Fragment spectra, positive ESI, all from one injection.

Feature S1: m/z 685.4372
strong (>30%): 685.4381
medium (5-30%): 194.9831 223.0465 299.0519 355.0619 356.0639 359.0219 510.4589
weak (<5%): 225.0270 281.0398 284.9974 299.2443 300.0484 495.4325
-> Best ion formula, uncertain: C42H63NaO4P+. This ion alone may not settle the call. Retention 446 s.

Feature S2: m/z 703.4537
strong (>30%): 194.9842
medium (5-30%): 195.9870 223.0476 284.9979 [C5H11NaO10P+] 299.0502 [C7H17NaO9P+] 355.0607 356.0612 359.0194 509.4534 [C30H62NaO4+] 510.4567 703.4536 [C35H69NaO10P+ precursor]
weak (<5%): 225.0263 371.0923 429.0813
-> Best ion formula, uncertain: C35H69NaO10P+. Retention 413 s.

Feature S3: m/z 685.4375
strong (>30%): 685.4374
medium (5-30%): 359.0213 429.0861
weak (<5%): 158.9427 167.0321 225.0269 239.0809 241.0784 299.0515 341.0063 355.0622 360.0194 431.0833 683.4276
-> Composition C42H63NaO4P+; not identified further. This ion alone may not settle the call. Retention 533 s.

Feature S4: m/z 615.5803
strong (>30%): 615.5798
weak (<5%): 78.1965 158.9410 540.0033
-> Likely inorganic or metal-containing ion. This scan alone may not settle the call. Confidence 0.78. Retention 535 s.

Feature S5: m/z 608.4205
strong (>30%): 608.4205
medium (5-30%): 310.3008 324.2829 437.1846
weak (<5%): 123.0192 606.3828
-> Best ion formula, uncertain: C31H64NO6P2+. This scan alone may not settle the call. Retention 474 s.

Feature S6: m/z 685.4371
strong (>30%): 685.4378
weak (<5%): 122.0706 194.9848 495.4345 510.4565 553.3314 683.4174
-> Composition C42H63NaO4P+; not identified further. This ion alone may not settle the call. Retention 493 s.

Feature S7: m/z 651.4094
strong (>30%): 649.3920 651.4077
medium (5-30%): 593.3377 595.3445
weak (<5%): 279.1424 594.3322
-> Best ion formula, uncertain: C34H60NaO10+. This scan alone may not settle the call. Retention 400 s.

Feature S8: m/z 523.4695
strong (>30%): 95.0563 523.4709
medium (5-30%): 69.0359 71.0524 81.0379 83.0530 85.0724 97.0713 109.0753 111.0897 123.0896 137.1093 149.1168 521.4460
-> By mass alone: 149.1168 C7H17O3+. Retention 436 s.

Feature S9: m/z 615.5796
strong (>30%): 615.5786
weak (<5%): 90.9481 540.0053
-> Best ion formula, uncertain: C38H76N2NaO2+. This scan alone may not settle the call. Retention 531 s.

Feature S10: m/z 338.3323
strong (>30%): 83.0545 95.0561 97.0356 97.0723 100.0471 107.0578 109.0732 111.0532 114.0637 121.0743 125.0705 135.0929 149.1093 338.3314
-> By mass alone: 125.0705 C6H9N2O+. Retention 405 s.

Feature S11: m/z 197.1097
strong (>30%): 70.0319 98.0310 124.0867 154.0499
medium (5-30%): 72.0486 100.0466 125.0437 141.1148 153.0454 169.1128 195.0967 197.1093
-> No annotation. Retention 385 s.

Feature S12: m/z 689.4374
strong (>30%): 194.9842
medium (5-30%): 495.4380 [C29H60NaO4+] 496.4412 689.4371 [C34H67NaO10P+ precursor]
-> Best ion formula, uncertain: C34H67NaO10P+. Retention 388 s.

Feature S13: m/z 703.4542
strong (>30%): 194.9840
medium (5-30%): 195.9870 355.0609 509.4531 [C30H62NaO4+] 510.4554 531.4355 703.4545 [C35H69NaO10P+ precursor]
weak (<5%): 359.0182
-> Best ion formula, uncertain: C35H69NaO10P+. Retention 445 s.

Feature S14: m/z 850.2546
strong (>30%): 299.0494 355.0612 356.0617 359.0201
medium (5-30%): 223.0460 225.0267 [C9H7NO6+•] 284.9969 [C6H7NO12+•] 300.0515 341.0066 357.0596 [C18H13O8+] 360.0192 [C12H10NO12+] 371.0929 372.0928 [C15H18NO10+] 429.0838 [C24H15NO7+•]
-> Best ion formula, uncertain: C42H44NO18+. This ion alone may not settle the call. Confidence 0.68. Retention 458 s.

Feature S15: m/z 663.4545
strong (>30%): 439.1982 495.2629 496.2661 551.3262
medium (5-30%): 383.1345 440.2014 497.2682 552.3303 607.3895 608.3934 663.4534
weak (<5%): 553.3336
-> Composition C42H64O4P+; not identified further. This scan alone may not settle the call. Retention 501 s.

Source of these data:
Source: Micrococcus sp.
Instrument: impact HD
Preparation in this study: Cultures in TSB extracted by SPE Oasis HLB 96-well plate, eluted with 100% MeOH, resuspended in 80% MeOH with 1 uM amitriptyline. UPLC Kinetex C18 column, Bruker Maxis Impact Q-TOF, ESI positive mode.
Medium: TSB
Setting: human skin isolate
Extract: SPE HLB, 100% MeOH elution
Material: culture extract of skin isolate
Study: Human Skin Microbiome Isolates
Keywords: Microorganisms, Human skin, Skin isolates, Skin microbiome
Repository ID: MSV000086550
